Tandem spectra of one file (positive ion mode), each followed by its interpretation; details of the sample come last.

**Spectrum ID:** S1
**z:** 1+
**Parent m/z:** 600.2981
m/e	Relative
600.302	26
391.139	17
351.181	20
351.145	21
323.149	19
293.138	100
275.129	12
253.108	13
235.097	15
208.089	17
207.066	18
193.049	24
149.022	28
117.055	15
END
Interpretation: Tentative composition C29H46NO12+. Confidence 0.80. Retention 958 s.
Peak assignments: 117.055 C5H9O3+ | 149.022 C8H5O3+ | 193.049 C10H9O4+ | 235.097 C13H15O4+ | 253.108 C16H15NO2+• | 293.138 C16H21O5+ | 600.302 C29H46NO12+ precursor

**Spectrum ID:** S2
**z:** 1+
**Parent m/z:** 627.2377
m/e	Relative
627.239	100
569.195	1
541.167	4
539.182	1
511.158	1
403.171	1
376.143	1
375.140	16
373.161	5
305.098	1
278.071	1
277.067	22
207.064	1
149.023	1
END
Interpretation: Ion C31H40NaO12+, likely [M+Na]+ of C31H40O12; structure open. Confidence 0.89. Retention 957 s.
Peak assignments: 277.067 C12H14NaO6+ | 305.098 C14H18NaO6+ | 373.161 C19H26NaO6+ | 375.140 C18H24NaO7+ | 403.171 C20H28NaO7+ | 511.158 C25H28NaO10+ loss of C6H12O2 | 541.167 C26H30NaO11+ loss of C5H10O | 627.239 C31H40NaO12+ precursor

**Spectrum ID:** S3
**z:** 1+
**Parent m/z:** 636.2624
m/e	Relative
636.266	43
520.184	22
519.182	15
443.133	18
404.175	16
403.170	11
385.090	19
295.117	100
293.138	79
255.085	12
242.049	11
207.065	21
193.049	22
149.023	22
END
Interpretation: Ion C31H42NO13+, likely [M+NH4]+ of C31H38O13; structure open. A better scan would help confirm this. Confidence 0.85. Retention 959 s.
Peak assignments: 149.023 C8H5O3+ | 193.049 C10H9O4+ | 207.065 C11H11O4+ | 242.049 C6H12NO9+ | 255.085 C12H15O6+ | 293.138 C16H21O5+ | 295.117 C15H19O6+ | 385.090 C20H17O8+ | 404.175 C14H30NO12+ | 443.133 C23H23O9+ loss of C8H19NO4 | 636.266 C31H42NO13+ precursor

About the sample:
Source given for the study: environmental samples
Acquired on: LTQ Orbitrap Elite
Material: bulk seawater dissolved organic matter
Extract: solid phase extraction, PPL 200 mg
Data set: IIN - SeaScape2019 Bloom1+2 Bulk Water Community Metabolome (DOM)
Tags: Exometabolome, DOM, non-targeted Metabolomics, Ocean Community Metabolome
